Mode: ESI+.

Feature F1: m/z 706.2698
high (> 40 %): 121.1011 [C9H13+]	163.0388 [C9H7O3+]. mid (10–40 %): 93.0703 [C7H9+]	119.0854 [C9H11+]	149.0964 [C10H13O+]	165.0547 [C9H9O3+]	167.1070 [C10H15O2+]	283.1309	293.1384 [C16H21O5+]	311.1241	337.1989	337.2373 [C20H33O4+]. low (≤ 10 %): 69.0341 [C4H5O+]	181.0493 [C9H9O4+]	285.2878	431.9740	473.1786.
Which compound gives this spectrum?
Tentative composition C34H44NO15+. This ion alone may not settle the call. RT 334 s.

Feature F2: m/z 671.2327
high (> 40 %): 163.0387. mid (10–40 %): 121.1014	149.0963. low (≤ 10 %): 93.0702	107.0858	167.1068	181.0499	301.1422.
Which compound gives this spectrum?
Fragments with one fitting formula: 167.1068 C10H15O2+, 149.0963 C10H13O+, 121.1014 C9H13+, 93.0702 C7H9+. RT 338 s.

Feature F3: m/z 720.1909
high (> 40 %): 165.0543 [C9H9O3+]	181.0491 [C9H9O4+]	295.0592 [C17H11O5+]	323.0542 [C18H11O6+]. mid (10–40 %): 123.0440 [C7H7O2+]	135.0438 [C8H7O2+]	139.0388 [C7H7O3+]	147.0437 [C9H7O2+]	313.0698 [C17H13O6+]	505.1114 [C27H21O10+]	521.1067 [C27H21O11+]. low (≤ 10 %): 119.0492 [C8H7O+]	163.0389 [C9H7O3+]	203.0333 [C11H7O4+]	213.0173	231.0285 [C12H7O5+]	253.0494	267.0658	277.0495	279.0652	281.0433	297.0746 [C17H13O5+]	341.0625.
Best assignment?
[M+NH4]+ of C36H30O15; a weak lead is O=C(C=Cc1ccc(O)c2c1C(C(=O)OC(Cc1ccc(O)cc1)C(=O)O)C(c1ccc(O)c(O)c1)O2)OC(Cc1ccc(O)c(O)c1)C(=O)O or something close to it. RT 333 s.
Chance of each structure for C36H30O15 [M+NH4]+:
  O=C(C=Cc1ccc(O)c2c1C(C(=O)OC(Cc1ccc(O)cc1)C(=O)O)C(c1ccc(O)c(O)c1)O2)OC(Cc1ccc(O)c(O)c1)C(=O)O, p=0.32
  O=C(C=Cc1ccc(O)c2c1C(C(=O)OC(Cc1ccc(O)c(O)c1)C(=O)O)C(c1ccc(O)c(O)c1)O2)OC(Cc1ccc(O)cc1)C(=O)O (in silico), p=0.07
  something else, p=0.61

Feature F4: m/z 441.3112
high (> 40 %): 83.0496 [C5H7O+]	310.2160 [C21H28NO+]. mid (10–40 %): 392.2581 [C26H34NO2+ loss of CH7NO]	410.2684 [C26H36NO3+ loss of CH5N]	441.3079 [C27H41N2O3+ precursor]. low (≤ 10 %): 142.8721	165.0904	201.1627	204.1008 [C12H14NO2+]	218.1174	328.2272 [C21H30NO2+].
Which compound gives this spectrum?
Likely formula C27H40N2O3 ([M+H]+, ion C27H41N2O3+). Likely class: Steroids and steroid derivatives. RT 337 s.

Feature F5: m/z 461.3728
high (> 40 %): 100.0759 [C5H10NO+]	400.3204 [C26H42NO2+ loss of C2H7NO]. mid (10–40 %): 62.0607 [C2H8NO+]	83.0496 [C5H7O+]	283.2416 [C21H31+]	382.3098 [C26H40NO+ loss of C2H9NO2]. low (≤ 10 %): 300.2683 [C21H34N+]	420.3101	461.3730 [C28H49N2O3+ precursor].
Best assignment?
Likely formula C28H48N2O3 ([M+H]+, ion C28H49N2O3+). Likely class: Steroids and steroid derivatives. RT 339 s.

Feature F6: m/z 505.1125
high (> 40 %): 123.0442 [C7H7O2+]	165.0545 [C9H9O3+]	295.0598 [C17H11O5+]	323.0540 [C18H11O6+]. mid (10–40 %): 119.0492 [C8H7O+]	147.0436 [C9H7O2+]	277.0487 [C17H9O4+]	313.0703 [C17H13O6+]	337.1926	341.0640. low (≤ 10 %): 253.0514	492.2149.
Best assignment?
Likely formula C27H20O10 ([M+H]+, ion C27H21O10+). RT 336 s.

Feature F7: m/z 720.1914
high (> 40 %): 165.0543 [C9H9O3+]	181.0491 [C9H9O4+]	295.0597 [C17H11O5+]	323.0543 [C18H11O6+]. mid (10–40 %): 123.0438 [C7H7O2+]	139.0388 [C7H7O3+]	147.0440 [C9H7O2+]	313.0701 [C17H13O6+]	505.1093	521.1066 [C27H21O11+]. low (≤ 10 %): 119.0492 [C8H7O+]	135.0437 [C8H7O2+]	163.0386 [C9H7O3+]	203.0341 [C11H7O4+]	253.0489	277.0490 [C17H9O4+]	279.0659 [C17H11O4+]	281.0442 [C16H9O5+]	297.0748 [C17H13O5+]	323.0923	341.0656 [C18H13O7+]	493.1147.
Which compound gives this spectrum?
[M+NH4]+ of C36H30O15; a weak lead is O=C(C=Cc1ccc(O)c2c1C(C(=O)OC(Cc1ccc(O)cc1)C(=O)O)C(c1ccc(O)c(O)c1)O2)OC(Cc1ccc(O)c(O)c1)C(=O)O or something close to it. RT 335 s.
Chance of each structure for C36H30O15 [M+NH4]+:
  O=C(C=Cc1ccc(O)c2c1C(C(=O)OC(Cc1ccc(O)cc1)C(=O)O)C(c1ccc(O)c(O)c1)O2)OC(Cc1ccc(O)c(O)c1)C(=O)O, p=0.32
  O=C(C=Cc1ccc(O)c2c1C(C(=O)OC(Cc1ccc(O)c(O)c1)C(=O)O)C(c1ccc(O)c(O)c1)O2)OC(Cc1ccc(O)cc1)C(=O)O (in silico), p=0.07
  something else, p=0.61

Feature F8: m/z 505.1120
high (> 40 %): 123.0440 [C7H7O2+]	147.0439 [C9H7O2+]	165.0544 [C9H9O3+]	295.0598 [C17H11O5+]	323.0548 [C18H11O6+]. mid (10–40 %): 119.0491 [C8H7O+]	277.0490 [C17H9O4+]	313.0698 [C17H13O6+]	341.0646 [C18H13O7+]. low (≤ 10 %): 137.0232 [C7H5O3+]	203.0342 [C11H7O4+]	249.0542 [C16H9O3+]	251.0702	253.0489 [C15H9O4+]	255.0643	267.0655 [C16H11O4+]	279.0656	281.0438 [C16H9O5+]	295.0266	297.0747 [C17H13O5+]	305.0454	505.1154 [C27H21O10+ precursor].
What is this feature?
Likely formula C27H20O10 ([M+H]+, ion C27H21O10+). RT 334 s.

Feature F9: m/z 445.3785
high (> 40 %): 100.0760 [C5H10NO+]	445.3771 [C28H49N2O2+ precursor]. mid (10–40 %): 283.2411 [C21H31+]	400.3189	404.3165. low (≤ 10 %): 103.0331	127.0511 [C5H7N2O2+]	206.0668	431.9451.
Identity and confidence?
Tentative composition C28H49N2O2+. Likely class: Steroids and steroid derivatives. RT 340 s.
Chance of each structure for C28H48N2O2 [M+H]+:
  CC(C)=CC(=O)NC1CC2CCC3C(CCC4(C)C3CCC4C(C)N(C)C)C2(C)CC1O, p=0.27
  CC(C)=CC(=O)NC1CCC2(C)C(CCC3C4CCC(C(C)N(C)C)C4(C)CC(O)C32)C1, p=0.05
  CC=C(C)C(=O)NC1CCC2(C)C(CCC3C4CCC(C(C)N(C)C)C4(C)CC(O)C32)C1, p=0.04
  CC=C(C)C(=O)NC1CC2CCC3C(CCC4(C)C3CCC4C(C)N(C)C)C2(C)CC1O, p=0.03
  something else, p=0.61

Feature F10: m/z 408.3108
high (> 40 %): 408.3101 [C24H42NO4+ precursor]. mid (10–40 %): 62.0607 [C2H8NO+]	153.0907 [C9H13O2+]	215.1789 [C16H23+]	289.2157 [C19H29O2+]. low (≤ 10 %): 98.0701	107.0856 [C8H11+]	135.1172 [C10H15+]	147.1170 [C11H15+]	179.1065 [C11H15O2+]	207.1375 [C13H19O2+]	229.1951 [C17H25+]	239.1809	257.1903	273.2210 [C19H29O+]	297.2212 [C21H29O+]	308.2005	315.2313 [C21H31O2+ loss of C3H11NO2]	329.2461.
Annotation?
Likely formula C24H41NO4 ([M+H]+, ion C24H42NO4+). RT 340 s.

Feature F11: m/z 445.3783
high (> 40 %): 100.0759 [C5H10NO+]	445.3779 [C28H49N2O2+ precursor]. mid (10–40 %): 400.3195. low (≤ 10 %): 81.0702 [C6H9+]	83.0496 [C5H7O+]	217.1941	283.2410 [C21H31+]	300.2677 [C21H34N+]	316.2632 [C21H34NO+]	318.2780	382.3086.
Best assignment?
Likely formula C28H48N2O2 ([M+H]+, ion C28H49N2O2+). RT 335 s.

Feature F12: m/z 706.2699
high (> 40 %): 121.1013 [C9H13+]	163.0386 [C9H7O3+]. mid (10–40 %): 93.0703 [C7H9+]	149.0963 [C10H13O+]	167.1062 [C10H15O2+]. low (≤ 10 %): 67.0190	127.0396 [C6H7O3+]	141.8687	194.0906	196.2186	278.9580	293.1393	311.1485 [C16H23O6+]	369.1364	437.1020	494.3506	703.6444.
Annotation?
Tentative composition C34H44NO15+. This ion alone may not settle the call. RT 339 s.

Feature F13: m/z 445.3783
high (> 40 %): 100.0759 [C5H10NO+]	445.3784 [C28H49N2O2+ precursor]. mid (10–40 %): 83.0496 [C5H7O+]	382.3092 [C26H40NO+ loss of C2H9NO]	400.3184	404.3150	404.3715. low (≤ 10 %): 81.0703	84.0529	109.1014	283.2411 [C21H31+]	300.2672	316.2642	317.3040.
Identity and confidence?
Likely formula C28H48N2O2 ([M+H]+, ion C28H49N2O2+). RT 336 s.

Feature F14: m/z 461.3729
high (> 40 %): 100.0760 [C5H10NO+]	400.3199 [C26H42NO2+ loss of C2H7NO]. mid (10–40 %): 62.0607 [C2H8NO+]	83.0495 [C5H7O+]	283.2414 [C21H31+]	382.3096 [C26H40NO+ loss of C2H9NO2]. low (≤ 10 %): 95.0859	179.1795	300.2682 [C21H34N+]	420.3094	461.3711 [C28H49N2O3+ precursor].
Identity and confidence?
Likely formula C28H48N2O3 ([M+H]+, ion C28H49N2O3+). Likely class: Steroids and steroid derivatives. RT 340 s.

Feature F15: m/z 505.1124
high (> 40 %): 123.0439 [C7H7O2+]	165.0544 [C9H9O3+]	295.0595 [C17H11O5+]	323.0541 [C18H11O6+]. mid (10–40 %): 119.0491 [C8H7O+]	147.0439 [C9H7O2+]	277.0487 [C17H9O4+]	313.0688	341.0648 [C18H13O7+]. low (≤ 10 %): 83.0079	95.0495 [C6H7O+]	102.0913	137.0230 [C7H5O3+]	137.0588	203.0335 [C11H7O4+]	249.0307	249.0546 [C16H9O3+]	253.0487	266.7953	267.0641 [C16H11O4+]	279.0653	281.0441 [C16H9O5+]	297.0746 [C17H13O5+]	334.6501	505.1106 [C27H21O10+ precursor].
Annotation?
Likely formula C27H20O10 ([M+H]+, ion C27H21O10+). RT 335 s.

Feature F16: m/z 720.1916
high (> 40 %): 165.0544 [C9H9O3+]	181.0491 [C9H9O4+]	295.0597 [C17H11O5+]	323.0538 [C18H11O6+]. mid (10–40 %): 123.0442 [C7H7O2+]	139.0387 [C7H7O3+]	147.0440 [C9H7O2+]	313.0695 [C17H13O6+]	341.0655 [C18H13O7+]	505.1118 [C27H21O10+]	521.1076 [C27H21O11+]. low (≤ 10 %): 81.9014	84.8960	88.1176	119.0494 [C8H7O+]	135.0438 [C8H7O2+]	163.0381 [C9H7O3+]	277.0468	297.0764 [C17H13O5+]	309.3777	312.1732	323.3957	654.5927.
Identity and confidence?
[M+NH4]+ of C36H30O15; a weak lead is O=C(C=Cc1ccc(O)c2c1C(C(=O)OC(Cc1ccc(O)cc1)C(=O)O)C(c1ccc(O)c(O)c1)O2)OC(Cc1ccc(O)c(O)c1)C(=O)O or something close to it. Likely class: 2-arylbenzofuran flavonoids. RT 336 s.
Chance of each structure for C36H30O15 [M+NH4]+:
  O=C(C=Cc1ccc(O)c2c1C(C(=O)OC(Cc1ccc(O)cc1)C(=O)O)C(c1ccc(O)c(O)c1)O2)OC(Cc1ccc(O)c(O)c1)C(=O)O, p=0.32
  O=C(C=Cc1ccc(O)c2c1C(C(=O)OC(Cc1ccc(O)c(O)c1)C(=O)O)C(c1ccc(O)c(O)c1)O2)OC(Cc1ccc(O)cc1)C(=O)O (in silico), p=0.07
  something else, p=0.61

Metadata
Sample origin: Zamioculcas zamiifolia
Instrument: Orbitrap Fusion
Study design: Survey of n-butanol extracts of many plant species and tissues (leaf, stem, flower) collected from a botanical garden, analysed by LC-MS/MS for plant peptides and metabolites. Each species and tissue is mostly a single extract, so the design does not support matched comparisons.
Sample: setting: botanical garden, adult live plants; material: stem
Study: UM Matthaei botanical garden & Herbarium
Tags: Plant peptides
Accession: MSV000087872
